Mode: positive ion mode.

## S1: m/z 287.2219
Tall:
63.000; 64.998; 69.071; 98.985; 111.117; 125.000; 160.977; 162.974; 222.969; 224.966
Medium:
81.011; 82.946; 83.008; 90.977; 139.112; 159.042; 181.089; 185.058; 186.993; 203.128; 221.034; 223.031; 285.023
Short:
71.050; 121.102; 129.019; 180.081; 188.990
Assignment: Likely formula C16H30O4 ([M+H]+, ion C16H31O4+). Much of the strong signal is not assigned to this ion. The spectrum may be mixed. RT 29.0 min. CE 27.5.

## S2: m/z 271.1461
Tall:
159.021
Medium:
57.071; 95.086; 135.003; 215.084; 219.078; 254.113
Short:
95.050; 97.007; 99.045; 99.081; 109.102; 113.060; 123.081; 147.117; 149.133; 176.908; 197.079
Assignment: Tentative composition C14H24O3P+. The call may need more than this one scan. The spectrum may be mixed. RT 29.0 min. CE 27.5.
Chance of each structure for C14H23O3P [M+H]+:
(2,4-ditert-butylphenyl) dihydrogen phosphite, CC(C)(C)c1ccc(OP(O)O)c(C(C)(C)C)c1, p=0.23
not listed, p=0.77
Annotated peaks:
57.071 C4H9+
95.086 C7H11+
159.021 C6H8O3P+
215.084 C10H16O3P+ loss of C4H8

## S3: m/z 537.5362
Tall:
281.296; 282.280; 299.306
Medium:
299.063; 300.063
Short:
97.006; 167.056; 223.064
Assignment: Likely N-[2-(hexadecanoylamino)ethyl]hexadecanamide, CCCCCCCCCCCCCCCC(=O)NCCNC(=O)CCCCCCCCCCCCCCC or a close isomer (C34H68N2O2, [M+H]+). Likely class: Fatty Acyls. RT 29.0 min. CE 27.5.
Chance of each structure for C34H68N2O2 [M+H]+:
N-[2-(hexadecanoylamino)ethyl]hexadecanamide, CCCCCCCCCCCCCCCC(=O)NCCNC(=O)CCCCCCCCCCCCCCC, p=0.73
2-hexyl-N-[2-(2-hexyldecanoylamino)ethyl]decanamide, CCCCCCCCC(CCCCCC)C(=O)NCCNC(=O)C(CCCCCC)CCCCCCCC, p=0.04
not listed, p=0.23
Annotated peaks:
281.296 C18H37N2+
282.280 C18H36NO+
299.306 C18H39N2O+

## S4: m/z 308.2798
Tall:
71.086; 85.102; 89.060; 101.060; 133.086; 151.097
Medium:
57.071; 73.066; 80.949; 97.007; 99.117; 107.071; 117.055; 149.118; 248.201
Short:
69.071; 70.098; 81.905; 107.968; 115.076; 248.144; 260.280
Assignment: [M+NH4]+ of C16H34O4; a weak lead is 2-[2-(2-decoxyethoxy)ethoxy]ethanol, CCCCCCCCCCOCCOCCOCCO or something close to it. RT 29.0 min. CE 27.5.
Chance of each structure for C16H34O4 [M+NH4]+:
2-[2-(2-decoxyethoxy)ethoxy]ethanol, CCCCCCCCCCOCCOCCOCCO, p=0.39
2-[2-(2-decan-2-yloxyethoxy)ethoxy]ethanol, CCCCCCCCC(C)OCCOCCOCCO, p=0.18
not listed, p=0.43
Annotated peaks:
57.071 C4H9+
69.071 C5H9+
71.086 C5H11+
73.066 C4H9O+
85.102 C6H13+
99.117 C7H15+
101.060 C5H9O2+
107.071 C4H11O3+
115.076 C6H11O2+
117.055 C5H9O3+
149.118 C7H17O3+
151.097 C6H15O4+

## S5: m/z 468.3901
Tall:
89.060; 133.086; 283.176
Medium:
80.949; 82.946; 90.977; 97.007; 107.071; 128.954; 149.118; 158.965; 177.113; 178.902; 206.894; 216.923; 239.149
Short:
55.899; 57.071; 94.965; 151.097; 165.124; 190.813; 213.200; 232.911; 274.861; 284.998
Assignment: Likely formula C24H50O7 ([M+NH4]+, ion C24H54NO7+). RT 29.0 min. CE 27.5.
Chance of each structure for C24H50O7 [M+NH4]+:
Hexaethylene glycol monododecyl ether, CCCCCCCCCCCCOCCOCCOCCOCCOCCOCCO, p=0.14
CCCCCCCCCCC(C)OCCOCCOCCOCCOCCOCCO (in silico), p=0.10
CC(C)CC(C)CC(CC(C)C)OCCOCCOCCOCCOCCOCCO, p=0.05
not listed, p=0.71
Annotated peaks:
57.071 C4H9+
107.071 C4H11O3+
149.118 C7H17O3+
151.097 C6H15O4+
239.149 C10H23O6+
283.176 C12H27O7+

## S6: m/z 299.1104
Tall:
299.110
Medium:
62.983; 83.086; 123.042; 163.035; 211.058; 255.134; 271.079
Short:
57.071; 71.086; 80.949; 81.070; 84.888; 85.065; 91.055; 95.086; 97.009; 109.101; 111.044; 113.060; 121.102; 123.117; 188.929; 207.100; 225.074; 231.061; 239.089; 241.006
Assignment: The ion is C12H20NaO7+. Likely class: Carboxylic acids and derivatives. The spectrum may be mixed. RT 29.0 min. CE 27.5.
Annotated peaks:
57.071 C4H9+
71.086 C5H11+
81.070 C6H9+
83.086 C6H11+
85.065 C5H9O+
91.055 C7H7+
95.086 C7H11+
109.101 C8H13+
111.044 C6H7O2+
113.060 C6H9O2+
121.102 C9H13+
123.042 C5H8NaO2+
123.117 C9H15+
207.100 C10H16NaO3+ loss of C2H4O4
211.058 C8H12NaO5+ loss of C4H8O2
225.074 C9H14NaO5+ loss of C3H6O2
239.089 C10H16NaO5+ loss of C2H4O2
271.079 C10H16NaO7+ loss of C2H4
299.110 C12H20NaO7+ (precursor)

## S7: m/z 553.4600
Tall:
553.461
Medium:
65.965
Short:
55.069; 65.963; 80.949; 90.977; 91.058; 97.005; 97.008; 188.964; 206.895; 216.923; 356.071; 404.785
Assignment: The ion is C35H62NaO3+. This ion alone may not settle the call. RT 29.0 min. CE 27.5.

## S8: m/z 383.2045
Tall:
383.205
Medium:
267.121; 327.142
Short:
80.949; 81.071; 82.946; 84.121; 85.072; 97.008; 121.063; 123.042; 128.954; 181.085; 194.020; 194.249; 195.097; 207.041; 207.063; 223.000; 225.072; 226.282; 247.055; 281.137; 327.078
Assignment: [M+Na]+ of C18H32O7, probably Tributyl citrate, CCCCOC(=O)CC(O)(CC(=O)OCCCC)C(=O)OCCCC. Likely class: Carboxylic acids and derivatives. RT 29.0 min. CE 27.5.
Chance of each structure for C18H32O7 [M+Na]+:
Tributyl citrate, CCCCOC(=O)CC(O)(CC(=O)OCCCC)C(=O)OCCCC, p=0.83
tris(2-methylpropyl) 2-hydroxypropane-1,2,3-tricarboxylate, CC(C)COC(=O)CC(O)(CC(=O)OCC(C)C)C(=O)OCC(C)C, p=0.05
not listed, p=0.12
Annotated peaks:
81.071 C6H9+
121.063 C6H10NaO+
123.042 C5H8NaO2+
181.085 C8H14NaO3+
207.063 C9H12NaO4+
267.121 C12H20NaO5+
281.137 C13H22NaO5+
327.142 C14H24NaO7+ loss of C4H8
383.205 C18H32NaO7+ (precursor)

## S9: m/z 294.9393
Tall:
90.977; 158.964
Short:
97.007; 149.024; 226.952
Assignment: Likely inorganic or metal-containing ion. RT 29.0 min. CE 27.5.

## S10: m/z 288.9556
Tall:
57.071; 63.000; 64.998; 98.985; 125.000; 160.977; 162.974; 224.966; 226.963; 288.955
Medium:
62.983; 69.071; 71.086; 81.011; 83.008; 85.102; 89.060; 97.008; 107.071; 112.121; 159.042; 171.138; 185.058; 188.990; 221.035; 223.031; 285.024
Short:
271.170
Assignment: Small ions: 85.102 C6H13+. The spectrum may be mixed. RT 29.1 min. CE 27.5.

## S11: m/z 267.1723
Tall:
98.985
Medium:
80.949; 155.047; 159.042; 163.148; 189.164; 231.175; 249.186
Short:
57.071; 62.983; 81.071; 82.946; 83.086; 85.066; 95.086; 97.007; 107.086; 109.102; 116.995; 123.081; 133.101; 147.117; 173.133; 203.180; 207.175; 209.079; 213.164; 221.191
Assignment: Tentative composition C12H28O4P+. This scan alone may not settle the call. The spectrum may be mixed. RT 29.1 min. CE 27.5.
Chance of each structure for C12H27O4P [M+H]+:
Tributyl phosphate, CCCCOP(=O)(OCCCC)OCCCC, p=0.19
Triisobutyl phosphate, CC(C)COP(=O)(OCC(C)C)OCC(C)C, p=0.05
butyl 2-ethylhexyl hydrogen phosphate, CCCCOP(=O)(O)OCC(CC)CCCC, p=0.04
not listed, p=0.72
Annotated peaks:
57.071 C4H9+
95.086 C7H11+
98.985 H4O4P+
109.102 C8H13+
133.101 C10H13+
155.047 C4H12O4P+
163.148 C12H19+

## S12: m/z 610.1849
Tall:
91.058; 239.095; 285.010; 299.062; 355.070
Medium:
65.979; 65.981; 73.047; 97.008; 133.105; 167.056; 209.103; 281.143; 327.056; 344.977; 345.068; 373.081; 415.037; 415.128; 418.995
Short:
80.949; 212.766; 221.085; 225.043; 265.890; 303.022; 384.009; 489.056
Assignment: Likely siloxane background ion. RT 29.1 min. CE 27.5.

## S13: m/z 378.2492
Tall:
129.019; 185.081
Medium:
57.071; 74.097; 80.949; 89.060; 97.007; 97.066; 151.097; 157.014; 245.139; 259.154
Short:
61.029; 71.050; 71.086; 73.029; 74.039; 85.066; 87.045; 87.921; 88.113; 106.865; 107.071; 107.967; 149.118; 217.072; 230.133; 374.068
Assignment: [M+NH4]+ of C18H32O7, probably Tributyl citrate, CCCCOC(=O)CC(O)(CC(=O)OCCCC)C(=O)OCCCC. RT 29.1 min. CE 27.5.
Chance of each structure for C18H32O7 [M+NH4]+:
Tributyl citrate, CCCCOC(=O)CC(O)(CC(=O)OCCCC)C(=O)OCCCC, p=0.77
tris(2-methylpropyl) 2-hydroxypropane-1,2,3-tricarboxylate, CC(C)COC(=O)CC(O)(CC(=O)OCC(C)C)C(=O)OCC(C)C, p=0.05
not listed, p=0.18
Annotated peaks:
57.071 C4H9+
89.060 C4H9O2+
97.066 C6H9O+
107.071 C4H11O3+
129.019 C5H5O4+
151.097 C6H15O4+
157.014 C6H5O5+
185.081 C9H13O4+
245.139 C12H21O5+
259.154 C13H23O5+

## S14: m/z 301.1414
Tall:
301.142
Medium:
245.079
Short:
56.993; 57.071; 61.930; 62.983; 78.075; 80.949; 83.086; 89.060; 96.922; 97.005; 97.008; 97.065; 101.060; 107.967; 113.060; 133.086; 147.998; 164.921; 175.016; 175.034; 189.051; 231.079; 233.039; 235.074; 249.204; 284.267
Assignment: Likely Dibutyl phthalate, CCCCOC(=O)c1ccccc1C(=O)OCCCC or a close isomer (C16H22O4, [M+Na]+). RT 29.1 min. CE 27.5.

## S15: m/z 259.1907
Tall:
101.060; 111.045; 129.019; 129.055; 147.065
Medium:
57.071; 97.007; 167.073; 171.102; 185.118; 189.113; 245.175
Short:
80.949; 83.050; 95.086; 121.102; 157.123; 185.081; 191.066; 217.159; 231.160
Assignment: Likely formula C14H26O4 ([M+H]+, ion C14H27O4+). RT 29.1 min. CE 27.5.
Chance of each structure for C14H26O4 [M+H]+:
Diisobutyl adipate, CC(C)COC(=O)CCCCC(=O)OCC(C)C, p=0.30
dibutyladipate, CCCCOC(=O)CCCCC(=O)OCCCC, p=0.21
not listed, p=0.49
Annotated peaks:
57.071 C4H9+
83.050 C5H7O+
101.060 C5H9O2+
111.045 C6H7O2+
129.055 C6H9O3+
147.065 C6H11O4+
171.102 C9H15O3+ loss of C5H12O
185.118 C10H17O3+ loss of C4H10O
189.113 C9H17O4+ loss of C5H10
231.160 C12H23O4+ loss of C2H4
245.175 C13H25O4+ loss of CH2

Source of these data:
Organism or sample type: Homo sapiens
Mass spectrometer: Thermo Q Exactive Orbitrap
Sample metadata: method: ACN phase; reversed phase C18; positive mode; time: day 12; material: Adipocyte spheroids; extract: ACN phase; strain: TERT-hWA; treatment: adipogenic differentiation cocktail
Project: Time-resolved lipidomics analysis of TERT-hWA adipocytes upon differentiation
